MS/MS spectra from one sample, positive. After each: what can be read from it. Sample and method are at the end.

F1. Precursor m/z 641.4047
85.029:19[C4H5O2+] 97.028:24[C5H5O2+] 109.028:11[C6H5O2+] 109.101:14[C8H13+] 127.039:21[C6H7O3+] 187.060:22[C8H11O5+] 205.070:100[C8H13O6+] 419.331:36[C30H43O+] 420.335:12 437.342:25
Best ion formula, uncertain: C38H57O8+. Retention 604 s.

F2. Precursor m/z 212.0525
109.010:34[C6H5S+ (C7H5N lost)] 110.013:2 212.052:100[C13H10NS+ precursor]
Composition C13H10NS+; not identified further. Likely class: Benzothiazoles. Retention 579 s.

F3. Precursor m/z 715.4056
103.039:9[C4H7O3+] 109.028:11[C6H5O2+] 127.038:36[C6H7O3+] 149.095:18[C10H13O+] 169.049:12[C8H9O4+] 187.059:12[C8H11O5+] 229.070:16[C10H13O6+] 247.081:100[C10H15O7+] 248.084:13 451.321:13[C30H43O3+]
Best ion formula, uncertain: C40H59O11+. Retention 589 s.

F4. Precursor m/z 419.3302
109.101:38[C8H13+] 119.085:26[C9H11+] 121.101:32[C9H13+] 133.101:29[C10H13+] 137.096:22[C9H13O+] 145.101:23[C11H13+] 159.117:26[C12H15+] 173.132:22[C13H17+] 187.148:23[C14H19+] 419.332:100[C30H43O+ precursor]
Best ion formula, uncertain: C30H43O+. Retention 596 s.

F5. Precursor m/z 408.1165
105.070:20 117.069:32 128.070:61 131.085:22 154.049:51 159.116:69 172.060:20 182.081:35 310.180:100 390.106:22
Losses from the precursor: H2O to 390.106. Retention 579 s.

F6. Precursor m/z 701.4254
127.039:39[C6H7O3+] 137.096:16[C9H13O+] 169.049:14[C8H9O4+] 179.106:15[C11H15O2+] 187.060:11[C8H11O5+] 229.070:15[C10H13O6+] 229.195:21[C17H25+] 247.081:100[C10H15O7+] 437.341:46[C30H45O2+] 438.345:14
Ion C40H61O10+, likely [M+H]+ of C40H60O10; structure open. Retention 599 s.

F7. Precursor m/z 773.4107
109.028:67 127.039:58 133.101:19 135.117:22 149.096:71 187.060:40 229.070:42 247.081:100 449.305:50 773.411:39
Losses from the precursor: C12H20O10 to 449.305. Fragments with one fitting formula: 133.101 C10H13+. Retention 545 s.

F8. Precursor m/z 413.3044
107.085:10[C8H11+] 119.085:96[C9H11+] 135.080:12[C9H11O+] 171.116:10[C13H15+] 185.132:19[C14H17+] 261.185:26[C17H25O2+ (C10H16O lost)] 323.237:13[C23H31O+ (C4H10O2 lost)] 381.279:31[C26H37O2+ (CH4O lost)] 383.294:44[C26H39O2+ (CH2O lost)] 413.305:100[C27H41O3+ precursor]
Ion C27H41O3+, likely [M+H]+ of C27H40O3; structure open. Retention 522 s.

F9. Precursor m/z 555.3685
73.029:19[C3H5O2+] 83.049:35[C5H7O+] 135.117:81[C10H15+] 307.242:52[C23H31+] 309.222:20[C22H29O+] 325.253:18[C23H33O+] 405.316:37 457.296:100[C28H41O5+ (C6H10O lost)] 458.300:33 555.370:78[C34H51O6+ precursor]
Best ion formula, uncertain: C34H51O6+. Retention 607 s.

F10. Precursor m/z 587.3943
83.050:18[C5H7O+] 135.117:80[C10H15+] 185.132:18[C14H17+] 307.243:36[C23H31+] 325.253:26[C23H33O+] 405.316:21[C29H41O+ (C6H14O6 lost)] 437.342:20 555.369:100[C34H51O6+ (CH4O lost)] 556.372:35 587.396:38[C35H55O7+ precursor]
Best ion formula, uncertain: C35H55O7+. Retention 599 s.

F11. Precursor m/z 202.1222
91.054:5[C7H7+ (C6H9NO lost)] 159.067:17 200.201:9 202.122:100[C13H16NO+ precursor]
Ion C13H16NO+, likely [M+H]+ of C13H15NO; structure open. Retention 547 s.
Chance of each structure for C13H15NO [M+H]+: 2-butyl-4-phenyl-1,3-oxazole, CCCCc1nc(-c2ccccc2)co1 (0.05) | 2-butyl-1H-quinolin-4-one, CCCCc1cc(=O)c2ccccc2[nH]1 (0.04) | 2-(2-methylpropyl)-1H-quinolin-4-one, CC(C)Cc1cc(=O)c2ccccc2[nH]1 (0.04) | 2-(2-methylpropyl)-5-phenyl-1,3-oxazole, CC(C)Cc1ncc(-c2ccccc2)o1 (0.03) | none of these (0.84)

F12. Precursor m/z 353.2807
128.070:5[C6H10NO2+] 144.065:6[C6H10NO3+] 155.081:42[C7H11N2O2+ (C13H26O lost)] 156.086:5 353.280:100[C20H37N2O3+ precursor]
Best ion formula, uncertain: C20H37N2O3+. May be an in-source fragment. Retention 526 s.

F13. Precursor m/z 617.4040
109.101:16[C8H13+] 119.085:17[C9H11+] 133.101:23[C10H13+] 137.096:52[C9H13O+] 179.106:39[C11H15O2+] 189.163:29[C14H21+] 229.195:50[C17H25+] 437.342:100[C30H45O2+ (C6H12O6 lost)] 438.345:33 455.353:19[C30H47O3+ (C6H10O5 lost)]
Best ion formula, uncertain: C36H57O8+. Retention 557 s.

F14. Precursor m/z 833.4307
109.028:36[C6H5O2+] 127.039:78[C6H7O3+] 149.096:33[C10H13O+] 169.049:20[C8H9O4+] 187.059:30[C8H11O5+] 229.070:29[C10H13O6+] 247.081:100[C10H15O7+] 449.304:34[C30H41O3+] 467.316:20[C30H43O4+] 833.431:36[C44H65O15+ precursor]
Ion C44H65O15+, likely [M+H]+ of C44H64O15; structure open. Retention 548 s.

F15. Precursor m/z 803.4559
205.071:19[C8H13O6+] 419.331:40[C30H43O+] 437.342:49[C30H45O2+] 621.378:37 622.381:15 681.398:87[C40H57O9+ (C4H10O4 lost)] 682.402:34 741.420:27[C42H61O11+ (C2H6O2 lost)] 801.440:100 803.449:17[C44H67O13+ precursor]
Best ion formula, uncertain: C44H67O13+. Retention 531 s.

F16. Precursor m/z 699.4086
127.039:38[C6H7O3+] 149.096:67[C10H13O+] 189.163:33[C14H21+] 205.070:42[C8H13O6+] 247.081:69[C10H15O7+] 435.326:40[C30H43O2+] 437.342:34[C30H45O2+] 639.388:98[C38H55O8+ (C2H4O2 lost)] 640.390:38 699.409:100[C40H59O10+ precursor]
Best ion formula, uncertain: C40H59O10+. This ion alone may not settle the call. Retention 554 s.

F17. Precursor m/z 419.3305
105.070:23[C8H9+] 107.085:29[C8H11+] 109.101:36[C8H13+] 119.086:31[C9H11+] 121.101:40[C9H13+] 133.101:30[C10H13+] 135.117:33[C10H15+] 159.117:25[C12H15+] 189.163:23[C14H21+] 419.331:100[C30H43O+ precursor]
Best ion formula, uncertain: C30H43O+. May be an in-source fragment. Retention 531 s.

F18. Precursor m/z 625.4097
109.101:31[C8H13+] 121.101:33[C9H13+] 133.101:25[C10H13+] 135.116:27[C10H15+] 147.117:23[C11H15+] 189.164:23[C14H21+] 421.347:100[C30H45O+] 422.350:32 622.029:26 625.412:28[C38H57O7+ precursor]
Best ion formula, uncertain: C38H57O7+. Retention 557 s.

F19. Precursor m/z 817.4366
109.028:14[C6H5O2+] 127.039:49[C6H7O3+] 137.096:21[C9H13O+] 187.059:17[C8H11O5+] 229.070:18[C10H13O6+] 247.081:100[C10H15O7+] 368.183:20 433.311:22 451.321:19 697.394:24[C40H57O10+ (C4H8O4 lost)]
Best ion formula, uncertain: C44H65O14+. Retention 552 s.

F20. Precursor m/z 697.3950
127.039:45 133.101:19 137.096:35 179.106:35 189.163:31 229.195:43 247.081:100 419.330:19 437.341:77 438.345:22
Tentative formulas, best first: C40H57O10+, score 0.12. Retention 590 s.

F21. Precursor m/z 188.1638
76.039:5[C2H6NO2+ (C8H16 lost)] 132.101:53[C6H14NO2+ (C4H8 lost)] 188.164:100[C10H22NO2+ precursor]
Ion C10H22NO2+, likely [M+H]+ of C10H21NO2; structure open. Likely class: Carboxylic acids and derivatives. Retention 546 s.

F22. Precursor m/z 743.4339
247.081:20 297.221:29 419.330:19 621.377:26 623.392:100 624.396:39 681.398:19 683.412:15[C38H60NaO9+ (C2H4O2 lost)] 741.418:45 743.433:66[C40H64NaO11+ precursor]
Ion C40H64NaO11+, likely [M+Na]+ of C40H64O11; structure open. This ion alone may not settle the call. Retention 579 s.

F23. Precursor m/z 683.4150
109.028:9[C6H5O2+] 127.039:34[C6H7O3+] 169.049:10[C8H9O4+] 187.060:10[C8H11O5+] 229.070:13[C10H13O6+] 247.081:100[C10H15O7+] 248.085:10 419.332:18 437.342:9[C30H45O2+] 683.416:12[C40H59O9+ precursor]
Best ion formula, uncertain: C40H59O9+. Retention 611 s.

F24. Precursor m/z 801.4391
127.038:8[C6H7O3+] 187.059:6[C8H11O5+] 205.071:12[C8H13O6+] 437.341:10 438.345:8 681.398:100 682.402:39 683.405:9 741.419:7 801.440:59[C42H66NaO13+ precursor]
Ion C42H66NaO13+, likely [M+Na]+ of C42H66O13; structure open. Retention 566 s.

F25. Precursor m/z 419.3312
107.085:52[C8H11+] 109.101:74[C8H13+] 119.085:72[C9H11+] 121.101:74[C9H13+] 133.101:64[C10H13+] 147.117:53[C11H15+] 159.117:48[C12H15+] 189.163:49[C14H21+] 383.295:49 419.331:100[C30H43O+ precursor]
Best ion formula, uncertain: C30H43O+. Retention 568 s.

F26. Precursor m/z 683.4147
109.028:71[C6H5O2+] 109.101:28[C8H13+] 127.039:67[C6H7O3+] 137.096:34[C9H13O+] 187.060:25[C8H11O5+] 229.070:100[C10H13O6+] 247.081:88[C10H15O7+] 419.331:56[C30H43O+] 437.341:43[C30H45O2+] 683.414:36[C40H59O9+ precursor]
Best ion formula, uncertain: C40H59O9+. Retention 577 s.

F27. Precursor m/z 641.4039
109.101:36[C8H13+] 121.101:39[C9H13+] 133.101:33[C10H13+] 135.117:46[C10H15+] 137.096:41[C9H13O+] 189.164:37[C14H21+] 205.070:85[C8H13O6+] 229.195:39[C17H25+] 421.346:100[C30H45O+] 437.342:41
Best ion formula, uncertain: C38H57O8+. Retention 554 s.

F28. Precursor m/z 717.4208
109.028:13[C6H5O2+] 127.039:40[C6H7O3+] 169.049:10[C8H9O4+] 187.060:12[C8H11O5+] 229.071:13[C10H13O6+] 247.081:100[C10H15O7+] 248.085:11 435.327:10 453.338:15 717.422:10[C40H61O11+ precursor]
Ion C40H61O11+, likely [M+H]+ of C40H60O11; structure open. Retention 562 s.

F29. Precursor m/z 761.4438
109.101:21[C8H13+] 121.101:27[C9H13+] 133.101:21[C10H13+] 189.163:18[C14H21+] 215.179:19[C16H23+] 419.331:31[C30H43O+] 421.346:100[C30H45O+] 422.350:30 437.342:25[C30H45O2+] 439.357:58[C30H47O2+]
Best ion formula, uncertain: C42H65O12+. Retention 571 s.

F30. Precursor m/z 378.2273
128.070:72[C6H10NO2+] 154.050:57[C7H8NO3+] 159.117:28[C12H15+] 169.101:25[C13H13+] 171.117:30[C13H15+] 185.132:54[C14H17+ (C7H15NO5 lost)] 272.164:36[C17H22NO2+ (C4H10O3 lost)] 323.238:100 346.202:41[C20H28NO4+ (CH4O lost)] 363.269:33
Ion C21H32NO5+, likely [M+H]+ of C21H31NO5; structure open. Retention 559 s.

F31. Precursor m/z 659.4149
85.028:27[C4H5O2+] 97.028:27[C5H5O2+] 127.039:26[C6H7O3+] 137.096:25[C9H13O+] 179.107:21[C11H15O2+] 187.060:21[C8H11O5+] 205.070:100[C8H13O6+] 229.195:30[C17H25+] 437.342:67[C30H45O2+] 438.345:22
Ion C38H59O9+, likely [M+H]+ of C38H58O9; structure open. Retention 565 s.

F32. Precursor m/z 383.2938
169.101:44[C13H13+] 171.117:29[C13H15+] 185.132:49[C14H17+ (C12H22O2 lost)] 211.148:36[C16H19+ (C10H20O2 lost)] 269.190:25[C19H25O+ (C7H14O lost)] 323.237:47[C23H31O+ (C3H8O lost)] 325.253:24[C23H33O+ (C3H6O lost)] 365.284:29[C26H37O+ (H2O lost)] 381.279:100 383.295:89[C26H39O2+ precursor]
Composition C26H39O2+; not identified further. Retention 558 s.

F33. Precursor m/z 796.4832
137.096:32[C9H13O+] 179.106:34[C11H15O2+] 189.164:25[C14H21+] 205.071:51[C8H13O6+] 229.195:44[C17H25+] 437.342:100 438.346:32 455.353:76[C30H47O3+] 456.357:23 681.399:26[C40H57O9+ (C2H13NO4 lost)]
Ion C42H70NO13+, likely [M+NH4]+ of C42H66O13; structure open. Retention 568 s.

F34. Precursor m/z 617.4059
121.101:16[C9H13+] 133.101:27[C10H13+] 135.116:19[C10H15+] 137.096:45[C9H13O+] 179.106:35[C11H15O2+] 189.163:30[C14H21+] 229.195:51[C17H25+] 437.341:100[C30H45O2+ (C6H12O6 lost)] 438.345:30 455.352:17[C30H47O3+ (C6H10O5 lost)]
Best ion formula, uncertain: C36H57O8+. Retention 525 s.

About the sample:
Species: Melophlus (sponge)
Preparation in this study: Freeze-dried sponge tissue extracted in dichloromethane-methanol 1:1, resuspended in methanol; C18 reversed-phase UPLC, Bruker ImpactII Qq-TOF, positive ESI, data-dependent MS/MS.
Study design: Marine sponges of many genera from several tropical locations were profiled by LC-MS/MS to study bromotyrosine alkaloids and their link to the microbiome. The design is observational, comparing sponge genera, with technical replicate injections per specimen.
This injection: material: frozen sponge tissue; extract: dichloromethane-methanol (1:1); setting: Guam; method: C18 reversed phase, positive ESI, Bruker ImpactII Qq-TOF
Project: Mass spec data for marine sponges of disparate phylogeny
Tags: Marine sponge, Natural products
MassIVE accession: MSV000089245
